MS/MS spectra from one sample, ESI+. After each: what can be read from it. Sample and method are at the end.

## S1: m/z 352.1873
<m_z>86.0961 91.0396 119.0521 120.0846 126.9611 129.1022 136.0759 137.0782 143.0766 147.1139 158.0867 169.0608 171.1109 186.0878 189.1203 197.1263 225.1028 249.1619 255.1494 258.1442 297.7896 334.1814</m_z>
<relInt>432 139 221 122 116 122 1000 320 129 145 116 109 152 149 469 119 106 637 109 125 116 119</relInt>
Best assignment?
Likely formula C17H25N3O5 ([M+H]+, ion C17H26N3O5+). tR 1.0 min.
Candidates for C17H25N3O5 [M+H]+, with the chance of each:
- Tyr-Leu-Gly, CC(C)CC(NC(=O)C(N)Cc1ccc(O)cc1)C(=O)NCC(=O)O: 31%
- Tyr-Ile-Gly, CCC(C)C(NC(=O)C(N)Cc1ccc(O)cc1)C(=O)NCC(=O)O: 14%
- Leu-Tyr-Gly, CC(C)CC(N)C(=O)NC(Cc1ccc(O)cc1)C(=O)NCC(=O)O: 9%
- Tyr-Gly-Leu, CC(C)CC(NC(=O)CNC(=O)C(N)Cc1ccc(O)cc1)C(=O)O: 4%
- Tyr-Gly-Ile, CCC(C)C(NC(=O)CNC(=O)C(N)Cc1ccc(O)cc1)C(=O)O: 3%
- other: 39%
Fragment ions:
- 258.1442 C11H20N3O4+ (C6H6O lost)
- 255.1494 C16H19N2O+ (CH7NO4 lost)
- 249.1619 C14H21N2O2+ (C3H5NO3 lost)
- 225.1028 C14H13N2O+ (C3H13NO4 lost)
- 186.0878 C7H12N3O3+ (C10H14O2 lost)
- 169.0608 C7H9N2O3+ (C10H17NO2 lost)
- 147.1139 C6H15N2O2+
- 136.0759 C8H10NO+
- 129.1022 C6H13N2O+
- 91.0396 C3H7O3+
- 86.0961 C5H12N+

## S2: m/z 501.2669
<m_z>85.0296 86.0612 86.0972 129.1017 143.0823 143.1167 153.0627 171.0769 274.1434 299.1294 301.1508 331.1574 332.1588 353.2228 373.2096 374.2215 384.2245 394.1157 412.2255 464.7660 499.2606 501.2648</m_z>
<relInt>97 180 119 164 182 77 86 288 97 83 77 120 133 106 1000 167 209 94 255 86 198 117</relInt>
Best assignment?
Likely formula C21H36N6O8 ([M+H]+, ion C21H37N6O8+). A better scan would help confirm this. tR 1.1 min.
Fragment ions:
- 384.2245 C17H30N5O5+ (C4H7NO3 lost)
- 374.2215 C19H28N5O3+ (C2H9NO5 lost)
- 373.2096 C16H29N4O6+ (C5H8N2O2 lost)
- 331.1574 C8H23N6O8+ (C13H14 lost)
- 301.1508 C12H21N4O5+
- 274.1434 C16H20NO3+
- 171.0769 C7H11N2O3+
- 143.0823 C6H11N2O2+
- 129.1017 C6H13N2O+
- 86.0972 C5H12N+
- 86.0612 C4H8NO+
- 85.0296 C4H5O2+

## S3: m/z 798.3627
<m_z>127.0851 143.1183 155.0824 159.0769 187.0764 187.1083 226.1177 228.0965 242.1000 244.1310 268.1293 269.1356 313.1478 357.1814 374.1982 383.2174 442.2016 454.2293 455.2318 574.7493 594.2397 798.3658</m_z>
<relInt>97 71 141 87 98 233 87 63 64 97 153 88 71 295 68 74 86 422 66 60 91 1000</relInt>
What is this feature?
Likely formula C33H51N9O14 ([M+H]+, ion C33H52N9O14+). A better scan would help confirm this. tR 1.1 min.
Fragment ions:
- 798.3658 C33H52N9O14+ (precursor)
- 187.1083 C8H15N2O3+
- 187.0764 C12H11O2+
- 159.0769 C6H11N2O3+
- 155.0824 C7H11N2O2+
- 143.1183 C7H15N2O+

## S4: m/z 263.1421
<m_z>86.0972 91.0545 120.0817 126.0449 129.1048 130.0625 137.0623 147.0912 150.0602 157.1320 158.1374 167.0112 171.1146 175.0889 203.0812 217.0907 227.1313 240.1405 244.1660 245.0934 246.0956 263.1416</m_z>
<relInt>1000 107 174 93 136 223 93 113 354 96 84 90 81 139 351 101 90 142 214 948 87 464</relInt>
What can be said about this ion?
Composition C11H23N2O3S+; not identified further. A better scan would help confirm this. tR 1.1 min.

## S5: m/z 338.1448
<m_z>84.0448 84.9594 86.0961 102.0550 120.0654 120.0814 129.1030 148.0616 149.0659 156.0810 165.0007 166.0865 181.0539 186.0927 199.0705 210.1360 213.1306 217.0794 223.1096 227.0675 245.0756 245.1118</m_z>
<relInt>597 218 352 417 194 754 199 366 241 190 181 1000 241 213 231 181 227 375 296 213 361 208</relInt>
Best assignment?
By mass alone: 156.0810 C11H10N+, 129.1030 C6H13N2O+, 102.0550 C4H8NO2+, 86.0961 C5H12N+, 84.0448 C4H6NO+. Candidate ion formulas, none certain: C14H20N5O5+ 0.09. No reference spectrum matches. tR 1.2 min.

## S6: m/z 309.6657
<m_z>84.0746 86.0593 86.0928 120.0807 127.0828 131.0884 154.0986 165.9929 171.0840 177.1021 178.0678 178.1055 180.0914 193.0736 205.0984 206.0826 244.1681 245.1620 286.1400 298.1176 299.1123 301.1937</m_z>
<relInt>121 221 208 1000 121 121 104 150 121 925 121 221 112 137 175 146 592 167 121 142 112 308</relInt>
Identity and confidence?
By mass alone: 86.0593 C4H8NO+. No formula scored well. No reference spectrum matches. tR 1.3 min.

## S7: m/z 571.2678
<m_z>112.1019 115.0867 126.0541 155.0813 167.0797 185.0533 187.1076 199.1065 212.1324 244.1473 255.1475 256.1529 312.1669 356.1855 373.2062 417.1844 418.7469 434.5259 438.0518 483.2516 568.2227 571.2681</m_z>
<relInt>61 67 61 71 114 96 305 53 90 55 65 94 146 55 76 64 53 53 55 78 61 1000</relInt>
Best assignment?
Best ion formula, uncertain: C24H39N6O10+. A better scan would help confirm this. tR 1.3 min.
Fragment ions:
- 571.2681 C24H39N6O10+ (precursor)
- 417.1844 C18H29N2O9+ (C6H10N4O lost)
- 356.1855 C21H26NO4+
- 244.1473 C16H20O2+•
- 212.1324 C14H16N2+•
- 187.1076 C8H15N2O3+
- 155.0813 C7H11N2O2+
- 126.0541 C6H8NO2+
- 115.0867 C5H11N2O+

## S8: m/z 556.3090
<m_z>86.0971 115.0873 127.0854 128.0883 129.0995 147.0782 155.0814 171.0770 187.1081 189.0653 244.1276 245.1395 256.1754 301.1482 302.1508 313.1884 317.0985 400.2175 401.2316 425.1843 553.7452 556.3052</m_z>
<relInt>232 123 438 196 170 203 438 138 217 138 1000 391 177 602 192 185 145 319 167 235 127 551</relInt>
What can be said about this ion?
Likely formula C24H41N7O8 ([M+H]+, ion C24H42N7O8+). A better scan would help confirm this. tR 1.4 min.
Fragment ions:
- 556.3052 C24H42N7O8+ (precursor)
- 317.0985 C12H17N2O8+
- 301.1482 C7H21N6O7+
- 256.1754 C11H22N5O2+
- 189.0653 C10H9N2O2+
- 187.1081 C8H15N2O3+
- 171.0770 C7H11N2O3+
- 155.0814 C7H11N2O2+
- 147.0782 C8H9N3+•
- 115.0873 C5H11N2O+
- 86.0971 C5H12N+

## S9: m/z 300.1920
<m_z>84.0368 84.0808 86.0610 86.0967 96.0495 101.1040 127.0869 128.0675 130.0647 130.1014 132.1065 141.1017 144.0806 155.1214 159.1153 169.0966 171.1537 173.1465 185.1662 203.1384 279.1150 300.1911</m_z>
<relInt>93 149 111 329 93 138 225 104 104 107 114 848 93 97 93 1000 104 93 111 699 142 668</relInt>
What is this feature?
Best ion formula, uncertain: C14H26N3O4+. Class: Carboxylic acids and derivatives. tR 1.5 min.
Candidates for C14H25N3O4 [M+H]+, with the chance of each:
- Pro-Ala-Ile, CCC(C)C(NC(=O)C(C)NC(=O)C1CCCN1)C(=O)O: 28%
- other: 72%
Fragment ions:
- 300.1911 C14H26N3O4+ (precursor)
- 203.1384 C9H19N2O3+ (C5H7NO lost)
- 185.1662 C10H21N2O+ (C4H5NO3 lost)
- 169.0966 C8H13N2O2+ (C6H13NO2 lost)
- 144.0806 C10H10N+ (C4H16N2O4 lost)
- 141.1017 C7H13N2O+ (C7H13NO3 lost)
- 130.0647 C9H8N+ (C5H18N2O4 lost)
- 127.0869 C6H11N2O+ (C8H15NO3 lost)
- 86.0967 C5H12N+
- 86.0610 C4H8NO+
- 84.0808 C5H10N+

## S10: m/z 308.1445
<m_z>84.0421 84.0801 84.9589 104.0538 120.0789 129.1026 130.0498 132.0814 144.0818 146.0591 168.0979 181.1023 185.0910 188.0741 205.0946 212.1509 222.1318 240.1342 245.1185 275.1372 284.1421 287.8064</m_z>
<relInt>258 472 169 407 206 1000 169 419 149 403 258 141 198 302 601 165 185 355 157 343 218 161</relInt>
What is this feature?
By mass alone: 144.0818 C10H10N+, 132.0814 C9H10N+, 130.0498 C5H8NO3+, 84.0801 C5H10N+. No formula scored well. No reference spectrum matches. tR 1.5 min.

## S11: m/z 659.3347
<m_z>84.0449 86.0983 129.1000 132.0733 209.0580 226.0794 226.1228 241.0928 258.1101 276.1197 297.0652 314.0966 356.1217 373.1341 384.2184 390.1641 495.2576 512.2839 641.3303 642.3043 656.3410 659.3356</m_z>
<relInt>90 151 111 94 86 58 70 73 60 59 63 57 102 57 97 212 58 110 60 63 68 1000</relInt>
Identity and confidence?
Likely formula C27H46N8O11 ([M+H]+, ion C27H47N8O11+). Class: Polypeptides. A better scan would help confirm this. tR 1.6 min.
Fragment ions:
- 641.3303 C27H45N8O10+ (H2O lost)
- 226.1228 C15H16NO+
- 84.0449 C4H6NO+

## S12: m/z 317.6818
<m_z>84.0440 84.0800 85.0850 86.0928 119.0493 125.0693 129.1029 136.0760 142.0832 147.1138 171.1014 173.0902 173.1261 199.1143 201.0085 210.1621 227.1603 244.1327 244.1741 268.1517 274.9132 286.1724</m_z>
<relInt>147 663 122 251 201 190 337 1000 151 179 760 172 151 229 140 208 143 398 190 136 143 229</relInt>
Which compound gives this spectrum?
By mass alone: 84.0800 C5H10N+, 84.0440 C4H6NO+. No formula scored well. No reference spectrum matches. tR 1.8 min.

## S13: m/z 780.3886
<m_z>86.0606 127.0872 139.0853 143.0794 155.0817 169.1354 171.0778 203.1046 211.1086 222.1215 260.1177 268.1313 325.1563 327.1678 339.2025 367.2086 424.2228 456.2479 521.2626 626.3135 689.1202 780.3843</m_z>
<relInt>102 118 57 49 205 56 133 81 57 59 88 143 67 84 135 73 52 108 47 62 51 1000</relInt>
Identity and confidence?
Likely formula C34H53N9O12 ([M+H]+, ion C34H54N9O12+). A better scan would help confirm this. tR 2.1 min.
Fragment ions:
- 780.3843 C34H54N9O12+ (precursor)
- 260.1177 C17H14N3+
- 211.1086 C10H15N2O3+
- 203.1046 C9H11N6+
- 171.0778 C7H11N2O3+
- 155.0817 C7H11N2O2+
- 139.0853 C5H9N5+•
- 127.0872 C6H11N2O+
- 86.0606 C4H8NO+

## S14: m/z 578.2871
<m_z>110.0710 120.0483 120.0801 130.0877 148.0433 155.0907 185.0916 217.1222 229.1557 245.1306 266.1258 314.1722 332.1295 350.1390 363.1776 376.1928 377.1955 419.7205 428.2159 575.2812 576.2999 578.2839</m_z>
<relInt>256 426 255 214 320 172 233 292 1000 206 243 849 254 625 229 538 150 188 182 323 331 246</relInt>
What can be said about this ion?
Likely formula C24H43N5O9S ([M+H]+, ion C24H44N5O9S+). tR 2.1 min.
Candidates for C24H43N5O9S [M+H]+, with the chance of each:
- CC(C)CC(NC(=O)C1CCCN1C(=O)C(CCS(C)=O)NC(=O)C(NC(=O)C(N)C(C)O)C(C)O)C(=O)O (in silico): 7%
- CCC(C)C(NC(=O)C1CCCN1C(=O)C(CCS(C)=O)NC(=O)C(NC(=O)C(N)C(C)O)C(C)O)C(=O)O (in silico): 3%
- other: 90%
Fragment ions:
- 578.2839 C24H44N5O9S+ (precursor)
- 363.1776 C15H27N2O8+
- 350.1390 C13H24N3O6S+
- 314.1722 C14H24N3O5+
- 229.1557 C11H21N2O3+
- 217.1222 C14H17O2+
- 185.0916 C8H13N2O3+
- 148.0433 C5H10NO2S+
- 120.0483 C4H10NOS+
- 110.0710 C5H8N3+

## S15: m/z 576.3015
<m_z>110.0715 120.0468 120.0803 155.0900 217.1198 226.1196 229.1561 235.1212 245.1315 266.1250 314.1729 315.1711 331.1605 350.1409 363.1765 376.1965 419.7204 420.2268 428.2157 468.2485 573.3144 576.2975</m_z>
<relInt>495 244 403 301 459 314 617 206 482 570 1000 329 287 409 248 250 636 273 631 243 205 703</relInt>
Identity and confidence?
No formula scored well. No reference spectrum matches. tR 2.2 min.

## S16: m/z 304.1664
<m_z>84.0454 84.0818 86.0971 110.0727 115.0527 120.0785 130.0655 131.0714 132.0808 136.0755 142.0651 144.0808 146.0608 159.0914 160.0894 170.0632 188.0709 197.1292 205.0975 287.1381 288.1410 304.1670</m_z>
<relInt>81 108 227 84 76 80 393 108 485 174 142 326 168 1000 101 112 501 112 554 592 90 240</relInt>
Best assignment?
[M+H]+ of C16H21N3O3; a weak lead is tryptophylvaline, CC(C)C(NC(=O)C(N)Cc1c[nH]c2ccccc12)C(=O)O or something close to it. Class: Carboxylic acids and derivatives. tR 2.3 min.
Candidates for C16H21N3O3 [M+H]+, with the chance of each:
- tryptophylvaline, CC(C)C(NC(=O)C(N)Cc1c[nH]c2ccccc12)C(=O)O: 55%
- Val-trp, CC(C)C(N)C(=O)NC(Cc1c[nH]c2ccccc12)C(=O)O: 11%
- other: 34%
Fragment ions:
- 304.1670 C16H22N3O3+ (precursor)
- 287.1381 C16H19N2O3+ (NH3 lost)
- 205.0975 C11H13N2O2+ (C5H9NO lost)
- 197.1292 C10H17N2O2+ (C6H5NO lost)
- 188.0709 C11H10NO2+ (C5H12N2O lost)
- 160.0894 C11H12O+•
- 159.0914 C10H11N2+ (C6H11NO3 lost)
- 146.0608 C9H8NO+ (C7H14N2O2 lost)
- 144.0808 C10H10N+ (C6H12N2O3 lost)
- 142.0651 C10H8N+ (C6H14N2O3 lost)
- 136.0755 C8H10NO+ (C8H12N2O2 lost)
- 132.0808 C9H10N+ (C7H12N2O3 lost)
- 130.0655 C9H8N+ (C7H14N2O3 lost)
- 86.0971 C5H12N+
- 84.0818 C5H10N+
- 84.0454 C4H6NO+

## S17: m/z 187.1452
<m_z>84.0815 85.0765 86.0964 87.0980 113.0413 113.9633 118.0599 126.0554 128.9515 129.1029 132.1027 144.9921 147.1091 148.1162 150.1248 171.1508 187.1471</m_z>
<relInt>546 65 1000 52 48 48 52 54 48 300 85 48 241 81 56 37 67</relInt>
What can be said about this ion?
Composition C9H19N2O2+; not identified further. A better scan would help confirm this. tR 2.3 min.
Fragment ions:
- 132.1027 C6H14NO2+ (C3H5N lost)
- 129.1029 C6H13N2O+ (C3H6O lost)
- 86.0964 C5H12N+ (C4H7NO2 lost)
- 85.0765 C4H9N2+ (C5H10O2 lost)
- 84.0815 C5H10N+ (C4H9NO2 lost)

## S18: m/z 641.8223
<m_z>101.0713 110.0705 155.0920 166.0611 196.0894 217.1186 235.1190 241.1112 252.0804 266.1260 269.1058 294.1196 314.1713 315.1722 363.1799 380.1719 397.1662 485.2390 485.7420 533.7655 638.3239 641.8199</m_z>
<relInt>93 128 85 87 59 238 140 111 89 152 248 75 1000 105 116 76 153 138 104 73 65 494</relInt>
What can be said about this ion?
By mass alone: 101.0713 C4H9N2O+. No formula scored well. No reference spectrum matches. tR 2.3 min.

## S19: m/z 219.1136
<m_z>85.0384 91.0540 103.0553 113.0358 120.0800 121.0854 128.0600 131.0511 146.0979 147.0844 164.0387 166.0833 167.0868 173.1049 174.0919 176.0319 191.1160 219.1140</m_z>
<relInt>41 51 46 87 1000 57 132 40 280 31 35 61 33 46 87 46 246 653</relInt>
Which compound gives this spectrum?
Likely formula C12H14N2O2 ([M+H]+, ion C12H15N2O2+). Class: Carboxylic acids and derivatives. A better scan would help confirm this. tR 2.3 min.
Candidates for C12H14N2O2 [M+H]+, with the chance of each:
- Cyclo(L-Phe-Ala), CC1NC(=O)C(Cc2ccccc2)NC1=O: 47%
- other: 53%
Fragment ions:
- 219.1140 C12H15N2O2+ (precursor)
- 174.0919 C11H12NO+ (CH3NO lost)
- 146.0979 C10H12N+ (C2H3NO2 lost)
- 113.0358 C4H5N2O2+ (C8H10 lost)
- 103.0553 C8H7+ (C4H8N2O2 lost)
- 91.0540 C7H7+ (C5H8N2O2 lost)

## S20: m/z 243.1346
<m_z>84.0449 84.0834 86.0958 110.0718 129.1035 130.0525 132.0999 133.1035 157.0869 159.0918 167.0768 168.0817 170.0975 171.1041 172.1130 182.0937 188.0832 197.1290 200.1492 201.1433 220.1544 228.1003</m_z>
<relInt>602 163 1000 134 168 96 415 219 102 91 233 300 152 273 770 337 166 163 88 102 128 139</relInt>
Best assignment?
Best ion formula, uncertain: C11H19N2O4+. Some main peaks are unassigned, so the spectrum may be mixed. tR 2.3 min.

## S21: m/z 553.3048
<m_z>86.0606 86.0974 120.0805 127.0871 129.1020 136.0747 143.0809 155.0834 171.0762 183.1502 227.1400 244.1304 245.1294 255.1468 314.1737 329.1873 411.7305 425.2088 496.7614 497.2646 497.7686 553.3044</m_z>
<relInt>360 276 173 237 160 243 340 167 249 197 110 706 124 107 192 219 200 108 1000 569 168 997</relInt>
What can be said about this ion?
By mass alone: 86.0974 C5H12N+, 86.0606 C4H8NO+. No formula scored well. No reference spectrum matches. tR 2.3 min.

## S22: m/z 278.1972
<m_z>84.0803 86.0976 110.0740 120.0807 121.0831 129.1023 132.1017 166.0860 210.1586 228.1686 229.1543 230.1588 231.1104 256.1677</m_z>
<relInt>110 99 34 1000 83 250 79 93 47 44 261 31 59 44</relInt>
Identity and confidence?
By mass alone: 86.0976 C5H12N+, 84.0803 C5H10N+. Candidate ion formulas, none certain: C13H28NO5+ 0.15. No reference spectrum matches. tR 2.4 min.

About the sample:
Source given for the study: Homo sapiens
Mass spectrometer: maXis
Setting: aerobic
Strain: Lactobacillus gasseri SJ-9E-US
Medium: brain heart infusion broth
Extract: SPE, 100% methanol elution
Material: culture supernatant
Method: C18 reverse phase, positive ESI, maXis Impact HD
Title: HMP cultures full set
Keywords: bacteria, cultures, gut
